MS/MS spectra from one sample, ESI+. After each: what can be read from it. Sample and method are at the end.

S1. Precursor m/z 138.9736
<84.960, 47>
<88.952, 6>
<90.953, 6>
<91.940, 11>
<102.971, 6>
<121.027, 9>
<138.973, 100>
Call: Likely inorganic or metal-containing ion.

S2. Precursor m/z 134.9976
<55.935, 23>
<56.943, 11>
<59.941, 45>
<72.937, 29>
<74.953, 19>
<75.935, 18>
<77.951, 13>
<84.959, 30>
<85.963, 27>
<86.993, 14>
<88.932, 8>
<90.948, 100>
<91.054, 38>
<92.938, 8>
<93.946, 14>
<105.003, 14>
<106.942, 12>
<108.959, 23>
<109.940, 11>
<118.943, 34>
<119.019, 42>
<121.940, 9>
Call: Likely inorganic or metal-containing ion.

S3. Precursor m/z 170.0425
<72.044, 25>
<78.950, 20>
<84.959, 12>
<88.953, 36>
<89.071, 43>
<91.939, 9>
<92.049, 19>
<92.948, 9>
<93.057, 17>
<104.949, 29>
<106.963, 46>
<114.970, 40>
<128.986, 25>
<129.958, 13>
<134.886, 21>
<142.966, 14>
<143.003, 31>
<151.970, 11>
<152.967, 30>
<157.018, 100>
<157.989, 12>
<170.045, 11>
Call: Tentative composition C5H9NNaO4+.

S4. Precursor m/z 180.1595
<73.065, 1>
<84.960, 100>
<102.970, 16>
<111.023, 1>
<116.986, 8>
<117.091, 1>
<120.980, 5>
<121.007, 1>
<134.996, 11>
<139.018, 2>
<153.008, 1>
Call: Tentative composition C8H22NO3+. Much of the strong signal is not assigned to this ion.

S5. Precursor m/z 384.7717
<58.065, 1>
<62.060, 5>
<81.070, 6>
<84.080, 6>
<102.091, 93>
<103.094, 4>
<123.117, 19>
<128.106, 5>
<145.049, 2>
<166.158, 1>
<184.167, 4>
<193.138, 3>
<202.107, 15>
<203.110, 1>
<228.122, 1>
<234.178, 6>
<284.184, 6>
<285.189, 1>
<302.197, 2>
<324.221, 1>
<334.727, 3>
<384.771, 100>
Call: Fragments with one fitting formula: 128.106 C7H14NO+, 123.117 C9H15+, 102.091 C5H12NO+, 84.080 C5H10N+, 81.070 C6H9+.

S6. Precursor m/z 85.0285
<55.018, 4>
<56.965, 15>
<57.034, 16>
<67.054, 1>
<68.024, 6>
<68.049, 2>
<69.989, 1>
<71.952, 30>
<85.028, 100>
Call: Neutral losses: CO to 57.034, CH2O to 55.018. Fragments: 57.034 C3H5O+, 55.018 C3H3O+. Ion C4H5O2+, likely [M+H]+ of C4H4O2; structure open.

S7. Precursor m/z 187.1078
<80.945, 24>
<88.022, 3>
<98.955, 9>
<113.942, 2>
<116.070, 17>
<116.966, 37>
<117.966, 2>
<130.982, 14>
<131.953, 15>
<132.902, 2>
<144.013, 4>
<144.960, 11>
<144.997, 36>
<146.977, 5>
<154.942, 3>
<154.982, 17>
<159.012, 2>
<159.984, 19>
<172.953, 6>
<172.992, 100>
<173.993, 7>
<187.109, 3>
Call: Tentative composition C8H15N2O3+. The call may need more than this one scan. Much of the strong signal is not assigned to this ion.

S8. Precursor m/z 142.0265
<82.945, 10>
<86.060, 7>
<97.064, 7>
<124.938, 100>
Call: The ion is C4H9KNO2+. This ion alone may not settle the call. Much of the strong signal is not assigned to this ion.

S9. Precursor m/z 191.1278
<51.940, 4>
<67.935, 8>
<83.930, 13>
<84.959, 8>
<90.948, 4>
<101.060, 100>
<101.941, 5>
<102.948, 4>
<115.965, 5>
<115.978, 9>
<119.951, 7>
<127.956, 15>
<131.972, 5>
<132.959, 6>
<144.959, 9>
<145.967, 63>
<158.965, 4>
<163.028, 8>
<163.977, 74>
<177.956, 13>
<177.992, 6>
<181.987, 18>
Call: The ion is C9H19O4+. This scan alone may not settle the call. Much of the strong signal is not assigned to this ion.

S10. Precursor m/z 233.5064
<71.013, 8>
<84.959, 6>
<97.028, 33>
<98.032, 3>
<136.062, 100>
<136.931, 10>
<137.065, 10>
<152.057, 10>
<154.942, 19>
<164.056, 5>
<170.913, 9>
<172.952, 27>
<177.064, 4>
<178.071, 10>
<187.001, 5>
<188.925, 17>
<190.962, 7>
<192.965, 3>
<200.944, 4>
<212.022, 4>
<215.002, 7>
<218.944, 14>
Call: No annotation.

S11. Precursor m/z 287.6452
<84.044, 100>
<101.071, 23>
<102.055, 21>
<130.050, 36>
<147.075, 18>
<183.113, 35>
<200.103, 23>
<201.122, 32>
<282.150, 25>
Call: Fragments with one fitting formula: 84.044 C4H6NO+.

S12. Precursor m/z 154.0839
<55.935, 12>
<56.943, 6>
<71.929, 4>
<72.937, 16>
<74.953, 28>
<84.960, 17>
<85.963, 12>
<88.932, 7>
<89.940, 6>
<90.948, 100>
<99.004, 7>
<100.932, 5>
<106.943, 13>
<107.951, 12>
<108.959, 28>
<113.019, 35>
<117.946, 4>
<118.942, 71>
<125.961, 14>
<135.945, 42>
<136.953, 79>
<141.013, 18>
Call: Likely inorganic or metal-containing ion.

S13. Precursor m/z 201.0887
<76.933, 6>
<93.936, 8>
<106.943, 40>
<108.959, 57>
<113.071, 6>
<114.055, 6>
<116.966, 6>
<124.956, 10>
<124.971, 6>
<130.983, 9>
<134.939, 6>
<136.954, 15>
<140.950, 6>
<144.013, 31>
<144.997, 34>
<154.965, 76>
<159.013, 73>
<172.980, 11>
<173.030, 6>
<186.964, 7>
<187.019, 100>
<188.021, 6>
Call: Tentative composition C8H18KO3+. This ion alone may not settle the call. Much of the strong signal is not assigned to this ion.

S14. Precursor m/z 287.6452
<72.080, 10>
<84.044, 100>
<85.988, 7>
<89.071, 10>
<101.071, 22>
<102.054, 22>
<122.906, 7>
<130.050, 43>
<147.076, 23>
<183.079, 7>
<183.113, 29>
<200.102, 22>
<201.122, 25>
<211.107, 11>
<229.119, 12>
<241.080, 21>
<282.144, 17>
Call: Fragments with one fitting formula: 84.044 C4H6NO+, 72.080 C4H10N+.

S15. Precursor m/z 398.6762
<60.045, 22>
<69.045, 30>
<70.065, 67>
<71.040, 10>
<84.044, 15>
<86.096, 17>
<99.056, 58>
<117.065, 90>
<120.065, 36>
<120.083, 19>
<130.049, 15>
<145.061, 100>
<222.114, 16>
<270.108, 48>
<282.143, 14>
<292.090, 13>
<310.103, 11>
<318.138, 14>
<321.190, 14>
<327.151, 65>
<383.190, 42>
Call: Fragments with one fitting formula: 120.065 C4H10NO3+, 117.065 C4H9N2O2+, 70.065 C4H8N+, 69.045 C3H5N2+, 60.045 C2H6NO+.

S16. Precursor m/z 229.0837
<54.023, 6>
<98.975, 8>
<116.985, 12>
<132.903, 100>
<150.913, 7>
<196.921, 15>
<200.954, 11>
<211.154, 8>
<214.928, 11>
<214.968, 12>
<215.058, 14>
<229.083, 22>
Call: The ion is C9H18KO4+. This ion alone may not settle the call.

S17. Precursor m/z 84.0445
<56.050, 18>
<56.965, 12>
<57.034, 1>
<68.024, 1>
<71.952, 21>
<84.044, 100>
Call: Neutral losses: CO to 56.050. The ion is C4H6NO+. This scan alone may not settle the call.

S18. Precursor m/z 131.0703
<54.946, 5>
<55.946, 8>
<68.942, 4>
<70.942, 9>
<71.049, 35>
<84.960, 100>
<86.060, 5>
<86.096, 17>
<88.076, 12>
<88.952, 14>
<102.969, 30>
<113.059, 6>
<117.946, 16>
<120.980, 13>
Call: Neutral losses: C2H4O2 to 71.049. Fragments with one fitting formula: 86.060 C4H8NO+, 71.049 C4H7O+.

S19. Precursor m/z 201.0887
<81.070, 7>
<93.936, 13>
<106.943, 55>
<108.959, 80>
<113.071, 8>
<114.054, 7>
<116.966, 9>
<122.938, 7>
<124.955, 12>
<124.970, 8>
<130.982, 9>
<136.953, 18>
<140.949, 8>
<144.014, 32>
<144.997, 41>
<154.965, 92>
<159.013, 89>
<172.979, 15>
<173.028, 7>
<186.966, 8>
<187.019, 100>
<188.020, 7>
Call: Tentative composition C8H18KO3+. This ion alone may not settle the call. Much of the strong signal is not assigned to this ion.

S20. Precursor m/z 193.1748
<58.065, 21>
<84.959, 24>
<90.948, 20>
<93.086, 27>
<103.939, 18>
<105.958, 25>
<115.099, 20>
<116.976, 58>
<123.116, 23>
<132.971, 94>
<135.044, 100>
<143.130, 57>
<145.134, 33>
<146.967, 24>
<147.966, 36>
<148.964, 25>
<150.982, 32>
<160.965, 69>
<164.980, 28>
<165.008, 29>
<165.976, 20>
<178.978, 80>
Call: No confident match or formula.

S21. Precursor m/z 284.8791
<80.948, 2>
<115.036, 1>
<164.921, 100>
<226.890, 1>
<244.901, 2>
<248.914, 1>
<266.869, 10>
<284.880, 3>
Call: Likely inorganic or metal-containing ion.

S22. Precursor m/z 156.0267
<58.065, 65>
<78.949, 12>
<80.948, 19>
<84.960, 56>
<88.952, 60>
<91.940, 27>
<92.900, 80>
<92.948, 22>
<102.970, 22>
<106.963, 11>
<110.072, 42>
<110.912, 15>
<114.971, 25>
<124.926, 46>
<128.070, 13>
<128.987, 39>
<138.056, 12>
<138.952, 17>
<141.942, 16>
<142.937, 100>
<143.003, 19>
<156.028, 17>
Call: Likely inorganic or metal-containing ion.
